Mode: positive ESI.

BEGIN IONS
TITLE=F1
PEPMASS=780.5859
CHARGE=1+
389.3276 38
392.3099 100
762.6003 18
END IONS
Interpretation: Ion formula probably C45H83NO7P+. RT = 59.5 min

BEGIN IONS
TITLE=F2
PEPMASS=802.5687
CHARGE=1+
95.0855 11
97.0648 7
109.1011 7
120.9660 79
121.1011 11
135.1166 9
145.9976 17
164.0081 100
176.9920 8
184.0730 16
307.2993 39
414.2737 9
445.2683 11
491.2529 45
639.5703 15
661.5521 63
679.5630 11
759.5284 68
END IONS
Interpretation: Ion formula probably C45H82NNaO7P+. Likely class: Glycerophospholipids. (p = 0.88). RT = 59.5 min.
Peaks: 759.5284: C43H77NaO7P+; 661.5521: C43H74NaO3+; 491.2529: C25H41NaO6P+; 445.2683: C21H43NaO6P+; 414.2737: C20H42NNaO4P+; 307.2993: C21H39O+; 176.9920: C3H7NaO5P+; 164.0081: C2H8NNaO4P+; 145.9976: C2H6NNaO3P+; 135.1166: C10H15+; 121.1011: C9H13+; 109.1011: C8H13+; 97.0648: C6H9O+; 95.0855: C7H11+

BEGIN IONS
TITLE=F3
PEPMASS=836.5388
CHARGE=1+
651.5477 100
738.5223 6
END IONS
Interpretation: The ion is C46H79NO10P+. Likely class: Glycerophospholipids. A better scan would help confirm this. (p = 0.97). RT = 59.5 min.
Peaks: 738.5223: C45H73NO5P+; 651.5477: C40H76O4P+

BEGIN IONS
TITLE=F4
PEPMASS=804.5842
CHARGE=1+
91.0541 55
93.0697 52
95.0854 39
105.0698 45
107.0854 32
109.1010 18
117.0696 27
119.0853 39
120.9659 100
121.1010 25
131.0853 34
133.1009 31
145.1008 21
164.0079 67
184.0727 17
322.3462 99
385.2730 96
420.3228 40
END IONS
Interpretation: Ion formula probably C47H83NO7P+. Likely class: Glycerophospholipids. (p = 0.89). RT = 59.5 min.
Peaks: 420.3228: C22H47NO4P+; 385.2730: C25H37O3+; 322.3462: C22H44N+; 184.0727: C5H15NO4P+; 145.1008: C11H13+; 133.1009: C10H13+; 131.0853: C10H11+; 121.1010: C9H13+; 119.0853: C9H11+; 117.0696: C9H9+; 109.1010: C8H13+; 107.0854: C8H11+; 105.0698: C8H9+; 95.0854: C7H11+; 93.0697: C7H9+; 91.0541: C7H7+

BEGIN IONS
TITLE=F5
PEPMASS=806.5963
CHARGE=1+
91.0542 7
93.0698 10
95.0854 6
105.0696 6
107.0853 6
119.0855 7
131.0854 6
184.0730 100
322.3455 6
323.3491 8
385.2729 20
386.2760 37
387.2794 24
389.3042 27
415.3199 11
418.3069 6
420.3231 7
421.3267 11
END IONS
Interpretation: By mass alone: 131.0854 C10H11+, 119.0855 C9H11+, 107.0853 C8H11+, 105.0696 C8H9+, 95.0854 C7H11+, 93.0698 C7H9+, 91.0542 C7H7+. No confident formula. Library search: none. RT = 59.7 min

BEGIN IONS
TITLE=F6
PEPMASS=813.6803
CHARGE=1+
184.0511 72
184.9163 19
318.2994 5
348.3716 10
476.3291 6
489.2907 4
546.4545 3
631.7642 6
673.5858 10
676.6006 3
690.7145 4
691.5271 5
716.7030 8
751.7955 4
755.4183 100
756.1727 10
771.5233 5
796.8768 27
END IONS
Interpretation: The ion is C47H94N2O6P+. A better scan would help confirm this. Much of the strong signal is not assigned to this ion. RT = 59.7 min

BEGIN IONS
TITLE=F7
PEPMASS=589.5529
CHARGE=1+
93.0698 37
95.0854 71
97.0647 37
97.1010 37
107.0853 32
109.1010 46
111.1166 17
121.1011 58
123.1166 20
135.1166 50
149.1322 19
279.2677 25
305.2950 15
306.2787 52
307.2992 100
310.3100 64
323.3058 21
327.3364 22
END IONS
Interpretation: Ion formula probably C39H73O3+. (p = 0.59). RT = 59.7 min.
Peaks: 307.2992: C21H39O+; 279.2677: C19H35O+; 149.1322: C11H17+; 135.1166: C10H15+; 123.1166: C9H15+; 121.1011: C9H13+; 111.1166: C8H15+; 109.1010: C8H13+; 107.0853: C8H11+; 97.1010: C7H13+; 97.0647: C6H9O+; 95.0854: C7H11+; 93.0698: C7H9+

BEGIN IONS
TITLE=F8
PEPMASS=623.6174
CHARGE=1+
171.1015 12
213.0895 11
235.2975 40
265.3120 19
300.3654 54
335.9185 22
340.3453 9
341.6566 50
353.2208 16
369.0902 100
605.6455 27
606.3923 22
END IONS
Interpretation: Likely inorganic or metal-containing ion. A better scan would help confirm this. (p = 0.78). RT = 59.8 min

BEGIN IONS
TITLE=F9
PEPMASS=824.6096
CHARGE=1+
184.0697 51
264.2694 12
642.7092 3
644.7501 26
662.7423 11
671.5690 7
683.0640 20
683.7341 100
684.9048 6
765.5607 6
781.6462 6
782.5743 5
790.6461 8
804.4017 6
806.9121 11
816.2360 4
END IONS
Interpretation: Ion formula probably C47H87NO8P+. A better scan would help confirm this. RT = 59.8 min

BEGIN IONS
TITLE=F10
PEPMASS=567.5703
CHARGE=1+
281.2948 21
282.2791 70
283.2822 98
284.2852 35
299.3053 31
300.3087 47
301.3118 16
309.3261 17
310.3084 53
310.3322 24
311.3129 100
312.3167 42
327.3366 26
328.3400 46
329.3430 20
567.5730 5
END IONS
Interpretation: The ion is C36H73N2O2+. What was isolated is the M+2 isotope of that ion. RT = 59.9 min

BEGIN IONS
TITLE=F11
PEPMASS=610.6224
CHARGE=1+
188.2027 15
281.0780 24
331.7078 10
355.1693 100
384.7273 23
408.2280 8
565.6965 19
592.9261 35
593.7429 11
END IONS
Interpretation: Likely siloxane background ion. A better scan would help confirm this. (p = 0.93). RT = 59.9 min

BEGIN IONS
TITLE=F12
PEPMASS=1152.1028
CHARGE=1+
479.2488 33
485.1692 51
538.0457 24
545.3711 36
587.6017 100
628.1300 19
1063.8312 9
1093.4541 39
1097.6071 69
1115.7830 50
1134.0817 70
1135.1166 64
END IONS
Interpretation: The ion is C72H144N4NaO4+. Another ion of the same compound would help confirm this. RT = 60.0 min

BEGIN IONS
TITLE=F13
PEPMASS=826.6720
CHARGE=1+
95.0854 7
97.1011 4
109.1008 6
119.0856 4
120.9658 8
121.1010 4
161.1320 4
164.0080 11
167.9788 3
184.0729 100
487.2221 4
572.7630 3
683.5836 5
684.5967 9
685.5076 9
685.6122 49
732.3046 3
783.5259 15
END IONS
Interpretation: By mass alone: 109.1008 C8H13+, 95.0854 C7H11+. No confident formula. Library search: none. RT = 60.0 min

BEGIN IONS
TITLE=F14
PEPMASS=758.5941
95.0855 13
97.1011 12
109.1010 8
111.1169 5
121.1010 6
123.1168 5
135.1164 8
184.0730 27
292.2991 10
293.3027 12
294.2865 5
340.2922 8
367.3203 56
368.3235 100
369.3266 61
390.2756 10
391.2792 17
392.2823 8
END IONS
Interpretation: By mass alone: 135.1164 C10H15+, 121.1010 C9H13+, 111.1169 C8H15+, 109.1010 C8H13+, 97.1011 C7H13+, 95.0855 C7H11+. No confident formula. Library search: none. RT = 60.0 min

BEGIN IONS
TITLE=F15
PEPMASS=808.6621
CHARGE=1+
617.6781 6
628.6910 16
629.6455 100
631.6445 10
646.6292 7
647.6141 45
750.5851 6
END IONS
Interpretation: A weak lead: HexCer 42:3;O2, C48H89NO8, [M+H]+. A better scan would help confirm this. (p = 0.58). RT = 60.0 min.
Peaks: 750.5851: C44H80NO8+; 647.6141: C46H79O+; 646.6292: C46H80N+

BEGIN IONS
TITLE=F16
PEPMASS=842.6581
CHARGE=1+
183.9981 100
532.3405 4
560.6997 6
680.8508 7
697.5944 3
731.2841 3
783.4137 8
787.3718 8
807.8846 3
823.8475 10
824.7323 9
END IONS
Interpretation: Ion formula probably C48H93NO8P+. A better scan would help confirm this. Much of the strong signal is not assigned to this ion. RT = 60.0 min

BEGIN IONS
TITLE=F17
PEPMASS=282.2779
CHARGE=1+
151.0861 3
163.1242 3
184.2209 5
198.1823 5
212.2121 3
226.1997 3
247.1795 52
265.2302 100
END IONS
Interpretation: Ion formula probably C18H36NO+. Much of the strong signal is not assigned to this ion. RT = 60.1 min

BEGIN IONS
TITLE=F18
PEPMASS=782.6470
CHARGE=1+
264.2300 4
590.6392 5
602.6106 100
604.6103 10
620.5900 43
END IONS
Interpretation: The ion is C46H88NO8+. A better scan would help confirm this. RT = 60.2 min

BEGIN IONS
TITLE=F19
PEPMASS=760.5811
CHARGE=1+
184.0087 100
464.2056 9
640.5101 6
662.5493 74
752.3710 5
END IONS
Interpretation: Ion formula probably C42H83NO8P+. RT = 60.3 min

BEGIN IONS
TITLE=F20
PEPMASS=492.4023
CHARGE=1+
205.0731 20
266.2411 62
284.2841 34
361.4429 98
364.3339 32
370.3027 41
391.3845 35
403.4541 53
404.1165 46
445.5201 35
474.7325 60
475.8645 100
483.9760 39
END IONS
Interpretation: Ion formula probably C30H54NO4+. A better scan would help confirm this. RT = 60.4 min

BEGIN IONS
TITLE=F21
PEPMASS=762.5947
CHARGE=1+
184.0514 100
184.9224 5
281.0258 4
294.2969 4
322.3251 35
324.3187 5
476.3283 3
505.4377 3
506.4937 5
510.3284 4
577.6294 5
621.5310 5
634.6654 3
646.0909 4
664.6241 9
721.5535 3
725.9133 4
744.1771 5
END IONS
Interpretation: Ion formula probably C42H85NO8P+. A better scan would help confirm this. (p = 0.70). RT = 60.5 min.
Peaks: 664.6241: C42H82NO4+; 577.6294: C40H81O+; 506.4937: C33H64NO2+

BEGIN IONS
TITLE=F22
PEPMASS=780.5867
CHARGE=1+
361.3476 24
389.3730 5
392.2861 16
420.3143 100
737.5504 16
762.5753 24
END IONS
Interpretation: Ion formula probably C45H83NO7P+. (p = 0.51). RT = 60.5 min.
Peaks: 762.5753: C45H81NO6P+; 361.3476: C25H45O+

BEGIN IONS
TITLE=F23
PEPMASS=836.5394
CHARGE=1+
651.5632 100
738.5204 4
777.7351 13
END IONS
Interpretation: Ion formula probably C46H79NO10P+. RT = 60.5 min.
Peaks: 738.5204: C45H73NO5P+

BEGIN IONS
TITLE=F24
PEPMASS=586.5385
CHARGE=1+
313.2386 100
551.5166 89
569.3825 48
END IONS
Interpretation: Ion formula probably C35H72NO5+. Much of the strong signal is not assigned to this ion. RT = 60.6 min

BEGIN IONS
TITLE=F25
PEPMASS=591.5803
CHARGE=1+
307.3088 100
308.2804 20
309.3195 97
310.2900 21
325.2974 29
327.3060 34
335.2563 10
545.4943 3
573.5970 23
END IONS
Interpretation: Ion formula probably C38H75N2O2+. RT = 60.6 min

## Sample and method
Organism or sample type: Mus musculus
Instrument: LTQ Orbitrap Velos
Extract: MPLEx chloroform/methanol, lipid phase
Time: 1 days
Method: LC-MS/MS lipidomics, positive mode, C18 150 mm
Material: brain cortex
Treatment: wild-type West Nile virus
Strain: C57BL/6J
Dataset: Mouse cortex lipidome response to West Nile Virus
